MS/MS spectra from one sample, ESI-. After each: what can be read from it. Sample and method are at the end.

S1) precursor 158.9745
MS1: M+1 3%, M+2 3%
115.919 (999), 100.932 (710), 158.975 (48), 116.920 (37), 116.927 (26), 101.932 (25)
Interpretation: Likely inorganic or metal-containing ion. (p = 0.80). Retention time: 3.5 min. Collision energy 21.5.

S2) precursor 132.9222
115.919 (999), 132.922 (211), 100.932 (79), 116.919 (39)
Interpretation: Likely inorganic or metal-containing ion. This scan alone may not settle the call. (p = 0.78). Retention time: 3.6 min. Collision energy 21.5.

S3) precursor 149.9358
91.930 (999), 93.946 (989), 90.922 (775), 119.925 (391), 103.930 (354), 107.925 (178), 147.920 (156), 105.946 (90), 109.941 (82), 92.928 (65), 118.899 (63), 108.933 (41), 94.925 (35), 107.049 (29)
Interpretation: Likely inorganic or metal-containing ion. (p = 0.80). Retention time: 3.6 min. Collision energy 21.5.

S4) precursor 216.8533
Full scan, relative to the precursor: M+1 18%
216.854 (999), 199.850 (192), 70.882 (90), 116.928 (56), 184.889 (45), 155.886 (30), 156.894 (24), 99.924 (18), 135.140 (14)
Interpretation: Likely inorganic or metal-containing ion. (p = 0.80). Retention time: 3.6 min. Collision energy 21.5.

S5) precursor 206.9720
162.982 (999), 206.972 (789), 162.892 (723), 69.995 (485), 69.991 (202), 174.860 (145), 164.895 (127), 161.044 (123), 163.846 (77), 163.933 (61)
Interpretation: Likely inorganic or metal-containing ion. (p = 0.80). Retention time: 3.6 min. Collision energy 21.5.

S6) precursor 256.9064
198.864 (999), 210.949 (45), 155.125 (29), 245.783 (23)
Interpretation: Likely inorganic or metal-containing ion. (p = 0.65). Retention time: 3.6 min. Collision energy 21.5.

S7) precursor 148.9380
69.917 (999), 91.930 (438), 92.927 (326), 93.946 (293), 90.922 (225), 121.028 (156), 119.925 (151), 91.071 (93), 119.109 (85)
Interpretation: Likely inorganic or metal-containing ion. (p = 0.80) The spectrum may be mixed. Retention time: 3.6 min. Collision energy 21.5.

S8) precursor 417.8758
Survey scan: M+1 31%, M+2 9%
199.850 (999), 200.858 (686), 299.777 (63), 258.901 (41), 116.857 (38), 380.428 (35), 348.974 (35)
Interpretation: Likely inorganic or metal-containing ion. (p = 0.80). Retention time: 3.6 min. Collision energy 21.5.

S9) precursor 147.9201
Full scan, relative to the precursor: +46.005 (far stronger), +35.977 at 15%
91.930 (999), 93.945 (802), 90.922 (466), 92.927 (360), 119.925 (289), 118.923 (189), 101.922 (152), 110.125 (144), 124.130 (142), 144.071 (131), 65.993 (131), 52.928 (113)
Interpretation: Likely inorganic or metal-containing ion. (p = 0.80). Retention time: 3.6 min. Collision energy 21.5.

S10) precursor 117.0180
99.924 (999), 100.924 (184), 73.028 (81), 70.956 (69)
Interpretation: Likely inorganic or metal-containing ion. (p = 0.80) The spectrum may be mixed. Retention time: 3.6 min. Collision energy 21.5.

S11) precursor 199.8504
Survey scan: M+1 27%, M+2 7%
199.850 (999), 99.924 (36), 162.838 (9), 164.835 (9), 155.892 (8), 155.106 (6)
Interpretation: Likely inorganic or metal-containing ion. (p = 0.80). Retention time: 3.6 min. Collision energy 21.5.

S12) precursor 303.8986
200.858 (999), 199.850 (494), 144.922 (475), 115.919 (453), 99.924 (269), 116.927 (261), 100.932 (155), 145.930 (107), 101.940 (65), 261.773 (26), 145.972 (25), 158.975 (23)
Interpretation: Likely inorganic or metal-containing ion. (p = 0.80). Retention time: 3.6 min. Collision energy 21.5.

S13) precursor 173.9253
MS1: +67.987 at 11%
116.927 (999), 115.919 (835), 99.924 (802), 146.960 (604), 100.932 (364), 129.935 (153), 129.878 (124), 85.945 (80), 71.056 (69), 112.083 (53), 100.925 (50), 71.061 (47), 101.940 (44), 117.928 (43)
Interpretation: Likely inorganic or metal-containing ion. (p = 0.80). Retention time: 3.6 min. Collision energy 21.5.

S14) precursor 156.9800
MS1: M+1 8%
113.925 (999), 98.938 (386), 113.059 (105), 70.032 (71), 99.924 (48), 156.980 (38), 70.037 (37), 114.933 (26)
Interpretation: Likely inorganic or metal-containing ion. (p = 0.80). Retention time: 3.6 min. Collision energy 21.5.

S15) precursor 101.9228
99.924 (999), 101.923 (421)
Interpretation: Likely inorganic or metal-containing ion. This scan alone may not settle the call. (p = 0.78) The spectrum may be mixed. Retention time: 3.6 min. Collision energy 21.5.

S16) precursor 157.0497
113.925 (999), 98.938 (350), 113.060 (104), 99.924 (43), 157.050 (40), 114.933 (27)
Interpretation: Likely inorganic or metal-containing ion. (p = 0.80) The spectrum may be mixed. Retention time: 3.6 min. Collision energy 21.5.

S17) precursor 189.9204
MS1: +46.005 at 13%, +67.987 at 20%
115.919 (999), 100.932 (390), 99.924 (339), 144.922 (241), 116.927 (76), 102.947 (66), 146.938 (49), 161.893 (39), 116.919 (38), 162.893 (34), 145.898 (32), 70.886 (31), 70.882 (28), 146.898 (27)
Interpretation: Likely inorganic or metal-containing ion. (p = 0.80). Retention time: 3.7 min. Collision energy 21.5.

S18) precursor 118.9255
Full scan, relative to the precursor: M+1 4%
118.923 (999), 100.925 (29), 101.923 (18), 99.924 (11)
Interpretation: Likely inorganic or metal-containing ion. (p = 0.80). Retention time: 3.7 min. Collision energy 21.5.

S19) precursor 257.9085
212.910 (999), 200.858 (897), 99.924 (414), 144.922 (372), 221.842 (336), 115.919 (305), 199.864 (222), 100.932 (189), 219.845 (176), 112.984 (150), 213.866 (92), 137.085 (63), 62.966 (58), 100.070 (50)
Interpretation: Likely inorganic or metal-containing ion. (p = 0.80). Retention time: 3.7 min. Collision energy 21.5.

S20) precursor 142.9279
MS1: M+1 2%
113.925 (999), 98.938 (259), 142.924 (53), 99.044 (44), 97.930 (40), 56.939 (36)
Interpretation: Likely inorganic or metal-containing ion. This scan alone may not settle the call. (p = 0.78). Retention time: 3.7 min. Collision energy 21.5.

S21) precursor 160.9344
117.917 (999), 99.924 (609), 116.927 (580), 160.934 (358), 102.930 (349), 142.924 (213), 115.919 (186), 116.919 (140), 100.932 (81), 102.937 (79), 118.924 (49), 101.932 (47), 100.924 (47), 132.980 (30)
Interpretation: Likely inorganic or metal-containing ion. (p = 0.80) The spectrum may be mixed. Retention time: 3.7 min. Collision energy 21.5.

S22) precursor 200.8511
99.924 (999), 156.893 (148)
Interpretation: Likely inorganic or metal-containing ion. This scan alone may not settle the call. (p = 0.78) The spectrum may be mixed. Retention time: 3.7 min. Collision energy 21.5.

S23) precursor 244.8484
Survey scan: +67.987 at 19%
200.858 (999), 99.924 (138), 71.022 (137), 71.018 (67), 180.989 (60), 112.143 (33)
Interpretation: Likely inorganic or metal-containing ion. This scan alone may not settle the call. (p = 0.78). Retention time: 3.7 min. Collision energy 21.5.

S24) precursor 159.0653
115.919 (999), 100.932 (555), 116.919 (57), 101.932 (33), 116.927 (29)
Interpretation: Likely inorganic or metal-containing ion. (p = 0.80) The spectrum may be mixed. Retention time: 3.7 min. Collision energy 21.5.

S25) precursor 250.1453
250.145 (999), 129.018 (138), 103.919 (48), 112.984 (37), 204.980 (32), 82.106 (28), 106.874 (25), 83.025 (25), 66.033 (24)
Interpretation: Likely inorganic or metal-containing ion. This scan alone may not settle the call. (p = 0.78). Retention time: 3.7 min. Collision energy 21.5.

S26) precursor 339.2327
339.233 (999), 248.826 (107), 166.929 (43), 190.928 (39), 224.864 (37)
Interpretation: The ion is C23H31O2-. This scan alone may not settle the call. Retention time: 3.7 min. Collision energy 21.5.

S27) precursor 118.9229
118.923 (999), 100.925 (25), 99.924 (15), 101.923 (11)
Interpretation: Likely inorganic or metal-containing ion. (p = 0.80). Retention time: 3.7 min. Collision energy 21.5.

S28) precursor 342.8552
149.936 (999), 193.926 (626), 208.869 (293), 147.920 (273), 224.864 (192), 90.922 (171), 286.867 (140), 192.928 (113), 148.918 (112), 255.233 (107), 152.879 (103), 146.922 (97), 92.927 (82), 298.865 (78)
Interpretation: Likely inorganic or metal-containing ion. (p = 0.80). Retention time: 3.7 min. Collision energy 21.5.

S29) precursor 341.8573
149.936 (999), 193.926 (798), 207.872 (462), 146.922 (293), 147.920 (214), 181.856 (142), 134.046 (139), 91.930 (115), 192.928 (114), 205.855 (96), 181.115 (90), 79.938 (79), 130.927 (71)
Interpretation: Likely inorganic or metal-containing ion. (p = 0.80). Retention time: 3.7 min. Collision energy 21.5.

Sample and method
Organism: Solanum lycopersicum
MS platform: Thermo Q Exactive Plus Orbitrap
Extract: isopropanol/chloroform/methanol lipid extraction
Material: roots
Method: C30 reversed phase, negative mode
Strain: Moneymaker
Treatment: hypoxia (48 h waterlogging)
Data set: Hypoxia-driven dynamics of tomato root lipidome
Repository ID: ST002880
